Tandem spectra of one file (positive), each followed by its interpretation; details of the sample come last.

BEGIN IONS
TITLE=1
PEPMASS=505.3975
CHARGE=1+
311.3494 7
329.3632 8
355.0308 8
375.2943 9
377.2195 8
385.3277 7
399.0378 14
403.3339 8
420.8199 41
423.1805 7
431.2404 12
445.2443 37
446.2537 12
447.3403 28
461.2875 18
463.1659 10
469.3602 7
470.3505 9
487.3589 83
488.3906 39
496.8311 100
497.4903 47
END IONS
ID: Tentative composition C30H53N2O4+. A better scan would help confirm this. Much of the strong signal is not assigned to this ion. RT = 1961 s

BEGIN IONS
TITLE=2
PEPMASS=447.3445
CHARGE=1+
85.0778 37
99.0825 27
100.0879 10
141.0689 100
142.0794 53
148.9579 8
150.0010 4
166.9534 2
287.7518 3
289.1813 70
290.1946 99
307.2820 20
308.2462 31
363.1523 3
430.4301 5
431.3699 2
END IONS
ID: Tentative composition C28H47O4+. Much of the strong signal is not assigned to this ion. RT = 2016 s

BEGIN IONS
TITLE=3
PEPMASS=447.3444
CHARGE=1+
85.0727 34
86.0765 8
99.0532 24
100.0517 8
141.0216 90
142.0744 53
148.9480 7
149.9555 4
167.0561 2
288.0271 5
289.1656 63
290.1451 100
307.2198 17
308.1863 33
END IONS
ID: Tentative composition C28H47O4+. A better scan would help confirm this. Much of the strong signal is not assigned to this ion. RT = 1934 s

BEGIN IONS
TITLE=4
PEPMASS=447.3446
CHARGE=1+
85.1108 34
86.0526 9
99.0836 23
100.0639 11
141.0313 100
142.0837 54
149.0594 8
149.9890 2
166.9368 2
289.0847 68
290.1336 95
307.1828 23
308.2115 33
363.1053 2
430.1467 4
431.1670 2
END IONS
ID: Tentative composition C28H47O4+. A better scan would help confirm this. Much of the strong signal is not assigned to this ion. RT = 1995 s

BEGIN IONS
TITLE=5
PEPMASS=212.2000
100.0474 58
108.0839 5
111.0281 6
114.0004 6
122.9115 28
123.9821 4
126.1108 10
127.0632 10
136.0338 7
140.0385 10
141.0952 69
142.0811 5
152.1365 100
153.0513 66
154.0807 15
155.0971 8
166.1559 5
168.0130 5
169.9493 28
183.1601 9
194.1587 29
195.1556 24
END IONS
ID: Ion formula C13H26NO+; adduct and structure open. A better scan would help confirm this. Much of the strong signal is not assigned to this ion. RT = 1881 s

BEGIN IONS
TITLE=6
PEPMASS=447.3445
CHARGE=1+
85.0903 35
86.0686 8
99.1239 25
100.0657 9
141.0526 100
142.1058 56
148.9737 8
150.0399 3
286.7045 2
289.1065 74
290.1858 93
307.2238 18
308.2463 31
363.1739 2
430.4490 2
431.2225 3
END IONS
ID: Tentative composition C28H47O4+. A better scan would help confirm this. Much of the strong signal is not assigned to this ion. RT = 1832 s

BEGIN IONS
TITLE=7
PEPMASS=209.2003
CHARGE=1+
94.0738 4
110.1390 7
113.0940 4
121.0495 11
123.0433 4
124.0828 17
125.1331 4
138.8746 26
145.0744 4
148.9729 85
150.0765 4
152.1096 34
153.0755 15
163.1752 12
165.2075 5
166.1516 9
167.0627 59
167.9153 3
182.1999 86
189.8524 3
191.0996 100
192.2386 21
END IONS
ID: Unknown. RT = 1863 s

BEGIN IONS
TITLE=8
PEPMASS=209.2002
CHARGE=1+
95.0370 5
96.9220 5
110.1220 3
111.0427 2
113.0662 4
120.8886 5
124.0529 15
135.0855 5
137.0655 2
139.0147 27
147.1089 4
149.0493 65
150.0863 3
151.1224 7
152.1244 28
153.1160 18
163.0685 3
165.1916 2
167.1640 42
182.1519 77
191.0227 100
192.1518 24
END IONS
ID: Likely siloxane background ion. A better scan would help confirm this. Estimated probability 0.93. RT = 2027 s

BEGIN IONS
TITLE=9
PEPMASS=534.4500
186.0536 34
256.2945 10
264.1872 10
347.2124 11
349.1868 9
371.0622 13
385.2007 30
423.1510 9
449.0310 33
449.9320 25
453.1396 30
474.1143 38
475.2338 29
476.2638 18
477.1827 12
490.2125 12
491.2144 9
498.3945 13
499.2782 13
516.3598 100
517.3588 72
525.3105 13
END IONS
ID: Tentative composition C33H60NO4+. A better scan would help confirm this. Much of the strong signal is not assigned to this ion. RT = 1993 s

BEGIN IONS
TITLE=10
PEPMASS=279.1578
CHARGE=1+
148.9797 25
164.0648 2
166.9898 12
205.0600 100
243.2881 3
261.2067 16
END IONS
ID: Ion formula C16H23O4+; adduct and structure open. A better scan would help confirm this. Much of the strong signal is not assigned to this ion. RT = 1912 s

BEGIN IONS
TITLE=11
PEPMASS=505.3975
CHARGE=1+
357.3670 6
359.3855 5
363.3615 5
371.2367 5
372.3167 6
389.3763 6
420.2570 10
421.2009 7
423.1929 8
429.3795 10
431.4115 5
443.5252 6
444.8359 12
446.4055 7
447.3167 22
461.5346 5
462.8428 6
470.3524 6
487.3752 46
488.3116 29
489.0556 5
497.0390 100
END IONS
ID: Tentative composition C30H53N2O4+. A better scan would help confirm this. Much of the strong signal is not assigned to this ion. RT = 1830 s

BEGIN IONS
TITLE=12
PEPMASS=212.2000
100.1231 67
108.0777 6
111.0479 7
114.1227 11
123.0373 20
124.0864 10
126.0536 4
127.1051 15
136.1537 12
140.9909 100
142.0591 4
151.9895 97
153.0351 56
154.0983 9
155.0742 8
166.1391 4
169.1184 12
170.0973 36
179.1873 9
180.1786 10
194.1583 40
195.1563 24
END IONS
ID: Tentative composition C13H26NO+. Much of the strong signal is not assigned to this ion. RT = 1932 s

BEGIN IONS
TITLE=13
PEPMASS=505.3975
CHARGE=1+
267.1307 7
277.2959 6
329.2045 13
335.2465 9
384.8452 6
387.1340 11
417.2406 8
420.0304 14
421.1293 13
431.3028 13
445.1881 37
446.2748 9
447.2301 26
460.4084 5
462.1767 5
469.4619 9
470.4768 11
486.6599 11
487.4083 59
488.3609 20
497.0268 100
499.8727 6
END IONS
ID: Tentative composition C30H53N2O4+. A better scan would help confirm this. Much of the strong signal is not assigned to this ion. RT = 1899 s

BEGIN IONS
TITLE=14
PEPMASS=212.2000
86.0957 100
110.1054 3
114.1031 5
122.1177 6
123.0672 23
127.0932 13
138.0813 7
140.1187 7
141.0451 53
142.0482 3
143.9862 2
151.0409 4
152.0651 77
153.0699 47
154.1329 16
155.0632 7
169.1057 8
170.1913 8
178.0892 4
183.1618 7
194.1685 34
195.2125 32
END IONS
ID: Tentative composition C13H26NO+. Much of the strong signal is not assigned to this ion. RT = 2024 s

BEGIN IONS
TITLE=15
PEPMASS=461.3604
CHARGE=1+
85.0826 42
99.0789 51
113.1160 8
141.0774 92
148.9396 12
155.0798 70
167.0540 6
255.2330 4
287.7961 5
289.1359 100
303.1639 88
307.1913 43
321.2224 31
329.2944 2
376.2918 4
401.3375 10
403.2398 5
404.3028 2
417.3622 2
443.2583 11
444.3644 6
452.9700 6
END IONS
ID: Tentative composition C29H49O4+. This ion alone may not settle the call. Much of the strong signal is not assigned to this ion. RT = 1891 s

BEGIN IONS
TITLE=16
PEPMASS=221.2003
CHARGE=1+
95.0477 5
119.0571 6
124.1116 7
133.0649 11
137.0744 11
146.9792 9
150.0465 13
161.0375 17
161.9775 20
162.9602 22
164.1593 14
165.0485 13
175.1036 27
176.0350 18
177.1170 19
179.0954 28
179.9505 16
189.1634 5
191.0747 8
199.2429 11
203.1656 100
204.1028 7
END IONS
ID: Tentative composition C14H25N2+. Much of the strong signal is not assigned to this ion. RT = 1962 s

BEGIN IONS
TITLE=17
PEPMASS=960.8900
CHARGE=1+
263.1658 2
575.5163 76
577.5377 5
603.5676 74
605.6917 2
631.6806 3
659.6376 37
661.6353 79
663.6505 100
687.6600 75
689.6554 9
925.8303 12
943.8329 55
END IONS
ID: Tentative composition C61H118NO6+. RT = 1794 s

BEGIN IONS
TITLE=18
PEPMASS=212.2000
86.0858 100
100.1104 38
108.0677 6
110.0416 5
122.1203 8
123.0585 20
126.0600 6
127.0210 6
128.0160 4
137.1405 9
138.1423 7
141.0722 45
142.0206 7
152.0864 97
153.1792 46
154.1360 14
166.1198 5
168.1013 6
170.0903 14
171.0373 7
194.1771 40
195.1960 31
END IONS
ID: Tentative composition C13H26NO+. Much of the strong signal is not assigned to this ion. RT = 1963 s

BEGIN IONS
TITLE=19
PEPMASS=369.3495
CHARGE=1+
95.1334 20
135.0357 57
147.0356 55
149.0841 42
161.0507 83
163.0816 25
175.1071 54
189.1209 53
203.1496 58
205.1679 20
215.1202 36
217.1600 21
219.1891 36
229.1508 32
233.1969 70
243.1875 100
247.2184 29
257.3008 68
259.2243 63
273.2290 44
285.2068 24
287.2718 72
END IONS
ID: Ion formula C27H45+; adduct and structure open. A better scan would help confirm this. Much of the strong signal is not assigned to this ion. RT = 1901 s

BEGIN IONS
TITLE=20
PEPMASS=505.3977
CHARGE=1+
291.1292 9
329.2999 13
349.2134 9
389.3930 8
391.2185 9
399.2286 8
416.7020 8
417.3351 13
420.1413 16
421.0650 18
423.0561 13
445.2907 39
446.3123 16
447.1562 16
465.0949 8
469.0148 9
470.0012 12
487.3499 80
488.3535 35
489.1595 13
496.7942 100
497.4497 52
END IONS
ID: Tentative composition C30H53N2O4+. A better scan would help confirm this. Much of the strong signal is not assigned to this ion. RT = 1981 s

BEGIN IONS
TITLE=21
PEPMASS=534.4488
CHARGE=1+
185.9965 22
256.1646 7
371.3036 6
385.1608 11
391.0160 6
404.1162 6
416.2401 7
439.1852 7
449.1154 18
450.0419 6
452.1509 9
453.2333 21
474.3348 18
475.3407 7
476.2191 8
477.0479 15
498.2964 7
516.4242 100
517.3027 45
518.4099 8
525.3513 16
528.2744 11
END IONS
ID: Tentative composition C33H60NO4+. A better scan would help confirm this. Much of the strong signal is not assigned to this ion. RT = 1805 s

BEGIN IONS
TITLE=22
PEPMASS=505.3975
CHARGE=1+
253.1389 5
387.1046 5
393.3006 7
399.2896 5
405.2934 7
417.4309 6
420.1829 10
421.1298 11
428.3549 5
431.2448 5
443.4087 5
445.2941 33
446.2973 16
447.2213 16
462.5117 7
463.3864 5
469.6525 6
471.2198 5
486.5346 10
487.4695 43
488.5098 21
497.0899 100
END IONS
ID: Tentative composition C30H53N2O4+. A better scan would help confirm this. Much of the strong signal is not assigned to this ion. RT = 2012 s

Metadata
MS platform: LTQ Velos ETD
Study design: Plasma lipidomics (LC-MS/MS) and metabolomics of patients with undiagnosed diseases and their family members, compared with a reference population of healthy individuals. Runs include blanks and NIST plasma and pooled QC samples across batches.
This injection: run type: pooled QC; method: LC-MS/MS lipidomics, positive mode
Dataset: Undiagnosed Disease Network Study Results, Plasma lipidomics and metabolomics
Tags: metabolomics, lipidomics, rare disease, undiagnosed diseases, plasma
